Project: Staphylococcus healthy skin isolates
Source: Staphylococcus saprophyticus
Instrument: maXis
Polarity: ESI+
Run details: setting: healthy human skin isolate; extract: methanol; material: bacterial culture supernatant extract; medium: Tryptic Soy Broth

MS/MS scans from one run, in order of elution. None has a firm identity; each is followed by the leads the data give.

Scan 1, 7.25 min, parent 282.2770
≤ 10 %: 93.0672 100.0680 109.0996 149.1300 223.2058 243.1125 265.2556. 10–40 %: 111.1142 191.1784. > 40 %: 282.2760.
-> Mass differences fit C3H9N to 223.2058. Best ion formula, uncertain: C18H36NO+.

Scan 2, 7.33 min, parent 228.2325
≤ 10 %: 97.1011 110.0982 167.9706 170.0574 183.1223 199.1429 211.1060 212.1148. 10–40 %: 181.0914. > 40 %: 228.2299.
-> Composition C14H30NO+; not identified further. This scan alone may not settle the call.

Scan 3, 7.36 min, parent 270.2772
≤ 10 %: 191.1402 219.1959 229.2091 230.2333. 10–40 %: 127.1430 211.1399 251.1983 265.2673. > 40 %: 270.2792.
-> Best ion formula, uncertain: C17H36NO+. This scan alone may not settle the call.

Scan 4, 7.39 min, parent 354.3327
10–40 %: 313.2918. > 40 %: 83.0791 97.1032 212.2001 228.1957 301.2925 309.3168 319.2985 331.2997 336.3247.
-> Mass differences fit H2O to 336.3247, H2O + NH3 to 319.2985. No formula scored well. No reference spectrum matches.

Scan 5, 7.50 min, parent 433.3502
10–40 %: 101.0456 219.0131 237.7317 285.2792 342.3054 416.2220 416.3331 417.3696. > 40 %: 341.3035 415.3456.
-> C24H49O6+; most likely C24H48O6 as [M+H]+. No structure assigned.

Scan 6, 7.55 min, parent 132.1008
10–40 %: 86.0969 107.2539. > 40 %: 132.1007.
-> C6H14NO2+; most likely C6H13NO2 as [M+H]+. No structure assigned. Likely class: Carboxylic acids and derivatives. This scan alone may not settle the call. Confidence 0.92.
Possible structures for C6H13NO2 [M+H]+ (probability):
Leucine, CC(C)CC(N)C(=O)O: 0.45
Isoleucine, CCC(C)C(N)C(=O)O: 0.07
not listed: 0.48

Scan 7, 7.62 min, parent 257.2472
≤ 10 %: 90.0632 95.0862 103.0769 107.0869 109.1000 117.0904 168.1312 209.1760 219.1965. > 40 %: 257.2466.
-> A weak lead: FA 15:0 methyl ester, C16H32O2, [M+H]+.

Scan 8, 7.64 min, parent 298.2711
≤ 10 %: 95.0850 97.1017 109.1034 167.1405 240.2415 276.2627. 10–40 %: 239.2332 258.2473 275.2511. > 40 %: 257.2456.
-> Composition C18H36NO2+; not identified further. This scan alone may not settle the call. Confidence 0.90.

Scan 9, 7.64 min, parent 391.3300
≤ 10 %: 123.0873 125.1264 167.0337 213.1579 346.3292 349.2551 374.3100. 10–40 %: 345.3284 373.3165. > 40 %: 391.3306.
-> Mass differences fit CH2O2 to 345.3284. Best ion formula, uncertain: C24H43N2O2+.

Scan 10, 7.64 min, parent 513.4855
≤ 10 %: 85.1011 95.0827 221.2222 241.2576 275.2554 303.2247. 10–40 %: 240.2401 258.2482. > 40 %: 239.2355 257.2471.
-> Composition C32H65O4+; not identified further. This scan alone may not settle the call. Confidence 0.97.

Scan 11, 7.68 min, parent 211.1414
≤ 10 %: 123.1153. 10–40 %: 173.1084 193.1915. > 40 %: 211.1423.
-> Best ion formula, uncertain: C11H19N2O2+. This scan alone may not settle the call.

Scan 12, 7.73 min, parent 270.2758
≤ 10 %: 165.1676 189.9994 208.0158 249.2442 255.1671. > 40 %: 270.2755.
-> Best ion formula, uncertain: C17H36NO+. This scan alone may not settle the call.

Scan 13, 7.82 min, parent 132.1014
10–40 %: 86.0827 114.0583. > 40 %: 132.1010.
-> Composition C6H14NO2+; not identified further. This scan alone may not settle the call.

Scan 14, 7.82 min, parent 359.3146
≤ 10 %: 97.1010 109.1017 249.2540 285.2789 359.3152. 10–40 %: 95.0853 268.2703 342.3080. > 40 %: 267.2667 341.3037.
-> Mass differences fit H2O to 341.3037. Likely the lipid MG 18:0 (C21H42O4, [M+H]+). Confidence 0.77.

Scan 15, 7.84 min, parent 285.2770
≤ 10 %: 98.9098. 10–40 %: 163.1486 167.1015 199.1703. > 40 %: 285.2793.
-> Best ion formula, uncertain: C18H37O2+.

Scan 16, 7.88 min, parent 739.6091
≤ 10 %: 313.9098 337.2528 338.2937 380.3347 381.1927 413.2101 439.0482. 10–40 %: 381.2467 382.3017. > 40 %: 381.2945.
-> Best ion formula, uncertain: C42H84NaO8+. This scan alone may not settle the call. Confidence 0.80.

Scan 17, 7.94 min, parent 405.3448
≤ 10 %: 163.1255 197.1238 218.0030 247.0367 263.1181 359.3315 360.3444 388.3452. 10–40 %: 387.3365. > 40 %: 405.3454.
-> Mass differences fit H2O to 387.3365. Formula candidates: C25H45N2O2+ 0.86. The first would be C25H44N2O2 as [M+H]+. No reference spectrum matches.

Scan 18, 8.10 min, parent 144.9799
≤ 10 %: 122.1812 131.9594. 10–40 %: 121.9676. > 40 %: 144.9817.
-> Likely inorganic or metal-containing ion. This scan alone may not settle the call. Confidence 0.69.

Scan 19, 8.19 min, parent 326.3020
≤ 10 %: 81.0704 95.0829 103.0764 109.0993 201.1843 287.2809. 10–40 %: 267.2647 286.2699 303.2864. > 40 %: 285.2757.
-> Composition C20H40NO2+; not identified further. This scan alone may not settle the call. Confidence 0.92.

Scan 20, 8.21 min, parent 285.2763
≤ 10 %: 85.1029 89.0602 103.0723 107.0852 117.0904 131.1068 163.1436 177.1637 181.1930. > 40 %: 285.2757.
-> Best ion formula, uncertain: C18H37O2+.

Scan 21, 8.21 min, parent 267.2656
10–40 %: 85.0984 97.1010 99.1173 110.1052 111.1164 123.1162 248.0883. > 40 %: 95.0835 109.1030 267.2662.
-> Best ion formula, uncertain: C18H35O+. Confidence 0.84.

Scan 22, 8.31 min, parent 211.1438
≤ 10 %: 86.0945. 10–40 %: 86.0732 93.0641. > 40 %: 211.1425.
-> C11H19N2O2+; most likely C11H18N2O2 as [M+H]+. No structure assigned. Likely class: Carboxylic acids and derivatives. This scan alone may not settle the call. Confidence 0.73.
Possible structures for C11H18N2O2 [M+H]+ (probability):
Cyclo(proline-leucine), CC(C)CC1NC(=O)C2CCCN2C1=O: 0.29
not listed: 0.71

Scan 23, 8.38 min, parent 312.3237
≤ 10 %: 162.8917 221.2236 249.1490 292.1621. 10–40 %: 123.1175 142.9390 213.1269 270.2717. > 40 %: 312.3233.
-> Best ion formula, uncertain: C20H42NO+. This scan alone may not settle the call.

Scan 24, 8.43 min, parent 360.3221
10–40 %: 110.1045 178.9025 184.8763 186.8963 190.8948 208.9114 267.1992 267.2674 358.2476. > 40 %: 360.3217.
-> Composition C22H43NNaO+; not identified further. Another ion of the same compound would help confirm this. Much of the strong signal is not assigned to this ion.

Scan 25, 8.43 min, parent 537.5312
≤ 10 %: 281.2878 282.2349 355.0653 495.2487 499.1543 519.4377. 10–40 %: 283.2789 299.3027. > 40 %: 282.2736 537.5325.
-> Composition C34H69N2O2+; not identified further. This scan alone may not settle the call. Much of the strong signal is not assigned to this ion.

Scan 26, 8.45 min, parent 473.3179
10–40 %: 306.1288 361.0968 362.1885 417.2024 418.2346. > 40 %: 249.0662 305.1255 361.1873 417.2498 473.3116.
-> Best ion formula, uncertain: C29H46O3P+. This scan alone may not settle the call.

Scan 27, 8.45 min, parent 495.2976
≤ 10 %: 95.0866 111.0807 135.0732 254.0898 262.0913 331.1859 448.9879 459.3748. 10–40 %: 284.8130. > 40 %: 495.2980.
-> Composition C29H45NaO3P+; not identified further. Another ion of the same compound would help confirm this.

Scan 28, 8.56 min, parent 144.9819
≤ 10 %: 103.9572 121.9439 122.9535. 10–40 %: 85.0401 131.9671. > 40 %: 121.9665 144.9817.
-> Likely inorganic or metal-containing ion. Confidence 0.80.

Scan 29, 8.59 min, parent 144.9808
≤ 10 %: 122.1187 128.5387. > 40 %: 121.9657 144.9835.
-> Probably not a sample metabolite as such: iron adduct ion, FeC3H7NO2+. This scan alone may not settle the call. Confidence 0.93.

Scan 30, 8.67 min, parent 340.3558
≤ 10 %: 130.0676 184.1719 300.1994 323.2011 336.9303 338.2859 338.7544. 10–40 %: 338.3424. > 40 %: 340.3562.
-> Composition C22H46NO+; not identified further. This scan alone may not settle the call.

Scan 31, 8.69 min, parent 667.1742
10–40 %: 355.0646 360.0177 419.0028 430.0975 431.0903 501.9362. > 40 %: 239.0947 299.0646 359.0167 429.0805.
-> Likely siloxane background ion. This scan alone may not settle the call. Confidence 0.93.

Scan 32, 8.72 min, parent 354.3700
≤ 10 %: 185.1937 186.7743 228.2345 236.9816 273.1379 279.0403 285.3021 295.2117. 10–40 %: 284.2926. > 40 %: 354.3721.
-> Composition C23H48NO+; not identified further. This scan alone may not settle the call.

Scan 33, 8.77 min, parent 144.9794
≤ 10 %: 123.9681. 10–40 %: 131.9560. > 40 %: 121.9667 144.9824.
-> Likely inorganic or metal-containing ion. This scan alone may not settle the call. Confidence 0.70.

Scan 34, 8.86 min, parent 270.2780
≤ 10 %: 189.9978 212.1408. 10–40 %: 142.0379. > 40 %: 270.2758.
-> Best ion formula, uncertain: C17H36NO+. This scan alone may not settle the call.
